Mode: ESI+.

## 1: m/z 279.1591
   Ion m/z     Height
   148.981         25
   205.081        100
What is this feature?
The ion is C16H23O4+. This scan alone may not settle the call. Much of the strong signal is not assigned to this ion. Elutes at 1071 s.

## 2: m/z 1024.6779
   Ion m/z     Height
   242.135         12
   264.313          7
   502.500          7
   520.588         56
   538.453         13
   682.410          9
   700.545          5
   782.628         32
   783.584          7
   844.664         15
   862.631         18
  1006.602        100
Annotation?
Ion formula probably C52H98NO18+. This scan alone may not settle the call. Much of the strong signal is not assigned to this ion. Elutes at 1060 s.

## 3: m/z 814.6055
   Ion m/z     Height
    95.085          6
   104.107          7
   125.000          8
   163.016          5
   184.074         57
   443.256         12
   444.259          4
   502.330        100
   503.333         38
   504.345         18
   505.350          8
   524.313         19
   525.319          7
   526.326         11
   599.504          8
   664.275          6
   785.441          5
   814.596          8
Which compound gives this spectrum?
Fragments with one fitting formula: 104.107 C5H14NO+, 95.085 C7H11+. Elutes at 1052 s.

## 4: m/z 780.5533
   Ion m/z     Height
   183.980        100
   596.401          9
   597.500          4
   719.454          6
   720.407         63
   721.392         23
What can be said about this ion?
A weak lead: PC 36:5, C44H78NO8P, [M+H]+. Elutes at 1025 s.
Assigned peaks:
- 597.500: C36H70O4P+

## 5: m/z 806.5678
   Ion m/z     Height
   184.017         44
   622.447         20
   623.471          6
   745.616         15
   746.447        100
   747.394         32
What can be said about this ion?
The ion is C46H81NO8P+. This scan alone may not settle the call. Much of the strong signal is not assigned to this ion. Elutes at 1054 s.

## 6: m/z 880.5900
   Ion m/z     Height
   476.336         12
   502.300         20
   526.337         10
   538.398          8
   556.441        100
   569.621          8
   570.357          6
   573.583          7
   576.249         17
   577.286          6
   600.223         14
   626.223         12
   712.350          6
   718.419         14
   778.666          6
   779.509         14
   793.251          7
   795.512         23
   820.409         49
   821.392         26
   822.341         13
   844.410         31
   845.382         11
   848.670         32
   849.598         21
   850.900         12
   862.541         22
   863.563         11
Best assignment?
Ion formula probably C45H87NO13P+. This scan alone may not settle the call. Much of the strong signal is not assigned to this ion. Elutes at 1029 s.

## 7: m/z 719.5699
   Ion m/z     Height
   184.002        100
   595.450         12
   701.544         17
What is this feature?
Ion formula probably C39H80N2O7P+. This scan alone may not settle the call. Elutes at 1052 s.

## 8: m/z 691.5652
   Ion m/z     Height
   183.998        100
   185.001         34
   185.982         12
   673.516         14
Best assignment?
Reads as inorganic or metal-containing ion. This scan alone may not settle the call. Elutes at 1033 s.

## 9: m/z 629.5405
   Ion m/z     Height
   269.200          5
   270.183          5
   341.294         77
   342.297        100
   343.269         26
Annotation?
Ion formula probably C41H71O4+. What was isolated is the M+2 isotope of that ion. Elutes at 1012 s.

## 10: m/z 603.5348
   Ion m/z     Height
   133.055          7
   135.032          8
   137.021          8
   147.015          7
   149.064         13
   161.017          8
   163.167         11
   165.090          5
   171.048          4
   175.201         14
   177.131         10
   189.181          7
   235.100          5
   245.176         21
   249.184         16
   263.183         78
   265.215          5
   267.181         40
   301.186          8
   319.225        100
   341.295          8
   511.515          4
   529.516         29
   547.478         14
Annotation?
The ion is C39H71O4+. This scan alone may not settle the call. Elutes at 1024 s.

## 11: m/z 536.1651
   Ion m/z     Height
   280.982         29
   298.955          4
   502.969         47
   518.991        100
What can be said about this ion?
Reads as siloxane background ion. This scan alone may not settle the call. Elutes at 1101 s.

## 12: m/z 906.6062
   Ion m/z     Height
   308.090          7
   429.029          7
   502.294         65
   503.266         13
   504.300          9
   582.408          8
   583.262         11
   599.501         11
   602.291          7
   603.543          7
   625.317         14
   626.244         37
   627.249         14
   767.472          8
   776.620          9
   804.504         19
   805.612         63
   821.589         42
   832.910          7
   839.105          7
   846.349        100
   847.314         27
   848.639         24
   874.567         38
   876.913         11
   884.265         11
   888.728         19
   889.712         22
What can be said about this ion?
Ion formula probably C47H89NO13P+. Much of the strong signal is not assigned to this ion. Elutes at 1064 s.

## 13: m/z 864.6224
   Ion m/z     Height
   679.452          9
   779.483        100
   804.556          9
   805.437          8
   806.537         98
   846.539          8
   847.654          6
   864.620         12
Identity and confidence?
Ion formula probably C46H90NO11S+. This scan alone may not settle the call. Elutes at 1035 s.

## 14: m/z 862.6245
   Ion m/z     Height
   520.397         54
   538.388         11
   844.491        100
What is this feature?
The ion is C46H88NO13+. This scan alone may not settle the call. Much of the strong signal is not assigned to this ion. Elutes at 1085 s.

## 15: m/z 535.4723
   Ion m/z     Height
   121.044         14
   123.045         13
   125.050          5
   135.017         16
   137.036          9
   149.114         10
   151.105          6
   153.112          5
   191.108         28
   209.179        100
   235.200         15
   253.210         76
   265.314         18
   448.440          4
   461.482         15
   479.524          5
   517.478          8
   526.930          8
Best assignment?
The ion is C34H63O4+. This scan alone may not settle the call. Much of the strong signal is not assigned to this ion. Elutes at 1079 s.

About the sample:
Organism or sample type: Homo sapiens
Instrument: LTQ Velos ETD
Study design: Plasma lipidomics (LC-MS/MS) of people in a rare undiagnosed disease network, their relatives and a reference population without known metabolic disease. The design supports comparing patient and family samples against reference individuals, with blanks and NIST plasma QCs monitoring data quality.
Material: blood plasma
Method: LC-MS/MS lipidomics positive mode
Clinical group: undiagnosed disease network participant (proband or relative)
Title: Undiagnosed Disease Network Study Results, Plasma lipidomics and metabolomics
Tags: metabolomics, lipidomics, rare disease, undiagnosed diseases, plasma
